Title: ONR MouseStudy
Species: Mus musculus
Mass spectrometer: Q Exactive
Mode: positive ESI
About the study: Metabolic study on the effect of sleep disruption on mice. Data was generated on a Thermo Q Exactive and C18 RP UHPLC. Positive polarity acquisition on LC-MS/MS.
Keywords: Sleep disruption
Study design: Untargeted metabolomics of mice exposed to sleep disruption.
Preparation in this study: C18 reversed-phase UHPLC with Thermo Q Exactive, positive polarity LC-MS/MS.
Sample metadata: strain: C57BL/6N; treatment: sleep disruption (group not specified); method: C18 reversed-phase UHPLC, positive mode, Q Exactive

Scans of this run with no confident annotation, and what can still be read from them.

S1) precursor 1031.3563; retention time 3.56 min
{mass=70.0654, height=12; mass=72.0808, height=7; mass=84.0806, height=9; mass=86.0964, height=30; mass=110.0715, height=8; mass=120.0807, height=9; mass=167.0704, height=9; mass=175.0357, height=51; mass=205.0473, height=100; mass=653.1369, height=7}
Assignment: By mass alone: 120.0807 C8H10N+, 86.0964 C5H12N+, 84.0806 C5H10N+, 72.0808 C4H10N+, 70.0654 C4H8N+. Possible markers: 86.0964 (leucine or isoleucine immonium).

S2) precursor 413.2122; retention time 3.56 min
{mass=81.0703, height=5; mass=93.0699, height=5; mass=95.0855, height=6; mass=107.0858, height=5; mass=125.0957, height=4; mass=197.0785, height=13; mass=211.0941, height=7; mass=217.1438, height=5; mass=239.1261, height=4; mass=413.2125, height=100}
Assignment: By mass alone: 107.0858 C8H11+, 95.0855 C7H11+, 93.0699 C7H9+, 81.0703 C6H9+.

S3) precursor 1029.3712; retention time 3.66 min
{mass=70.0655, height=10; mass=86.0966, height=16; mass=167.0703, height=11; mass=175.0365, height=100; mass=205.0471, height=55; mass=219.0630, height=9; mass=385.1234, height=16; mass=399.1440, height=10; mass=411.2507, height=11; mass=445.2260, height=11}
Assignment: By mass alone: 86.0966 C5H12N+, 70.0655 C4H8N+. Possible markers: 86.0966 (leucine or isoleucine immonium).

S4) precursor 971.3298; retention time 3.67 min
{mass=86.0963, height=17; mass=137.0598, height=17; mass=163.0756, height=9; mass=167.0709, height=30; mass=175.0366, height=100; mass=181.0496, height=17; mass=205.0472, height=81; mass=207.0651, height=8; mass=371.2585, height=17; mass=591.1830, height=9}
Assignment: Ion formula probably C47H56NO21+. The selected precursor is its M+1 isotope peak.

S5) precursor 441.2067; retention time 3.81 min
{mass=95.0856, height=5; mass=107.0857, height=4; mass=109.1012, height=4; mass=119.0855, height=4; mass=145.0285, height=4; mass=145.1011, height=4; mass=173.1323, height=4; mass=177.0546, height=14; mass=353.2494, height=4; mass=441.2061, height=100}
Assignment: Ranked ion formulas (unconfirmed): C29H29O4+ 0.36; C26H33O4S+ 0.14. By mass alone: 173.1323 C13H17+, 145.1011 C11H13+, 119.0855 C9H11+, 109.1012 C8H13+, 107.0857 C8H11+, 95.0856 C7H11+.

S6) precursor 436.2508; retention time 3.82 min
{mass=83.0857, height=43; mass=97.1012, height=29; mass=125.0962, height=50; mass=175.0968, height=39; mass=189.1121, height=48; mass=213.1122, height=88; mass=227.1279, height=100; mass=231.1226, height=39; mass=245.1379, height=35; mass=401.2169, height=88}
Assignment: Ion formula probably C20H38NO9+.
Peaks:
  83.0857 C6H11+
  97.1012 C7H13+
  125.0962 C8H13O+
  175.0968 C8H15O4+
  189.1121 C9H17O4+
  213.1122 C11H17O4+
  227.1279 C12H19O4+
  231.1226 C11H19O5+
  245.1379 C12H21O5+ (loss of C8H17NO4)
  401.2169 C20H33O8+ (loss of H2O + NH3)

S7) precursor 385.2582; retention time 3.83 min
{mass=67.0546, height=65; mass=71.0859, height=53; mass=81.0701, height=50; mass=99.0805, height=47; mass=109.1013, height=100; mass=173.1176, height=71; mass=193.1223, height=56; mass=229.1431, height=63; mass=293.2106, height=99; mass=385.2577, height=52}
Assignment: Tentatively the lipid MG 18:3;O2 (C21H36O6, [M+H]+).
Peaks:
  67.0546 C5H7+
  71.0859 C5H11+
  81.0701 C6H9+
  99.0805 C6H11O+
  109.1013 C8H13+
  173.1176 C9H17O3+
  193.1223 C12H17O2+ (loss of C9H20O4)
  229.1431 C12H21O4+ (loss of C9H16O2)
  293.2106 C18H29O3+ (loss of C3H8O3)
  385.2577 C21H37O6+ precursor

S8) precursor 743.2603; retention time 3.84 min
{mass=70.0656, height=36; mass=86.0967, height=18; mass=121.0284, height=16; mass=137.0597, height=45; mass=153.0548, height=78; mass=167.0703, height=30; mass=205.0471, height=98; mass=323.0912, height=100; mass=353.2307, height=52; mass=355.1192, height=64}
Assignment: By mass alone: 86.0967 C5H12N+, 70.0656 C4H8N+. Possible markers: 86.0967 (leucine or isoleucine immonium), 70.0656 (proline immonium).

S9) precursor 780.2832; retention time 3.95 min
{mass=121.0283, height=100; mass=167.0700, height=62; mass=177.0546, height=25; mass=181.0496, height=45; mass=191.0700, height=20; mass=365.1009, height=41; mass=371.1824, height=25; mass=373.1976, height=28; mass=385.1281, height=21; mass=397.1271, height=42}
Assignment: No annotation.

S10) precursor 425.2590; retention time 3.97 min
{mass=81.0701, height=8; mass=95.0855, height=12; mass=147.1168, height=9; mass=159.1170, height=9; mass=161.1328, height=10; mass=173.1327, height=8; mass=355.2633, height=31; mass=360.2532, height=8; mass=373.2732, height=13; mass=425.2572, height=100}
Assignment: By mass alone: 173.1327 C13H17+, 161.1328 C12H17+, 159.1170 C12H15+, 147.1168 C11H15+, 95.0855 C7H11+, 81.0701 C6H9+.

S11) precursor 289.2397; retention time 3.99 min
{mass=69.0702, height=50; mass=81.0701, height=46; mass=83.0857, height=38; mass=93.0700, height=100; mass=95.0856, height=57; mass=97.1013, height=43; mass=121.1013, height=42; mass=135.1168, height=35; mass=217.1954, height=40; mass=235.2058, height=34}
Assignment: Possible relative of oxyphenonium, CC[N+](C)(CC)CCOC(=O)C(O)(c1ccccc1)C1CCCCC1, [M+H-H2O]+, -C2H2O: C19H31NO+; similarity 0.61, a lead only. By mass alone: 97.1013 C7H13+, 83.0857 C6H11+, 81.0701 C6H9+, 69.0702 C5H9+.

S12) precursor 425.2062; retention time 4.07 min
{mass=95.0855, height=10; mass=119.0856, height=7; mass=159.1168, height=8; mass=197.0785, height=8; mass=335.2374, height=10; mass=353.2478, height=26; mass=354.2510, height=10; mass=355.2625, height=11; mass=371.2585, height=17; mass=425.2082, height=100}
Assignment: By mass alone: 159.1168 C12H15+, 119.0856 C9H11+, 95.0855 C7H11+.

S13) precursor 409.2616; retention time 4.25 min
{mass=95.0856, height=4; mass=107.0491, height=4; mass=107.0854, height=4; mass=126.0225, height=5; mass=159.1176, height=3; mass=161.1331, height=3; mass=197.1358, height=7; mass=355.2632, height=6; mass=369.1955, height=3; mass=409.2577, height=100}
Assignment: By mass alone: 161.1331 C12H17+, 159.1176 C12H15+, 107.0854 C8H11+, 95.0856 C7H11+.

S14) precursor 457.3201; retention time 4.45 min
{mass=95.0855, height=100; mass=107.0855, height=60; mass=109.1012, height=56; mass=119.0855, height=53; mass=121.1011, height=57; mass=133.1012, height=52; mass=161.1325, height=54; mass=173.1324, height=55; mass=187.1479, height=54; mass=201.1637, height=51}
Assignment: Ranked ion formulas (unconfirmed): C31H41N2O+ 0.33. By mass alone: 173.1324 C13H17+, 161.1325 C12H17+, 133.1012 C10H13+, 119.0855 C9H11+, 109.1012 C8H13+, 107.0855 C8H11+, 95.0855 C7H11+.

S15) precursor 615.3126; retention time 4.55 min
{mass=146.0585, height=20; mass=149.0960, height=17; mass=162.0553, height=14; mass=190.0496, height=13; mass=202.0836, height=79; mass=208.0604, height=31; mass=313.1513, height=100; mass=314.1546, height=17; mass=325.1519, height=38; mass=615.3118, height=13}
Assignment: Tentatively Urobilinogen, CCC1=C(C)C(Cc2[nH]c(Cc3[nH]c(CC4NC(=O)C(C)=C4CC)c(C)c3CCC(=O)O)c(CCC(=O)O)c2C)NC1=O (C33H44N4O6, [M+Na]+).
Peaks:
  149.0960 C10H13O+
  162.0553 C9H8NO2+
  190.0496 C10H8NO3+
  202.0836 C10H13NNaO2+
  208.0604 C10H10NO4+
  615.3118 C33H44N4NaO6+ precursor
Possible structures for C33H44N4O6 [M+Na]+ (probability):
  70% Urobilinogen, CCC1=C(C)C(Cc2[nH]c(Cc3[nH]c(CC4NC(=O)C(C)=C4CC)c(C)c3CCC(=O)O)c(CCC(=O)O)c2C)NC1=O
  8% CCC1=C(C)C(Cc2[nH]c(Cc3[nH]c(CC4NC(=O)C(CC)=C4C)c(C)c3CCC(=O)O)c(CCC(=O)O)c2C)NC1=O
  22% something else
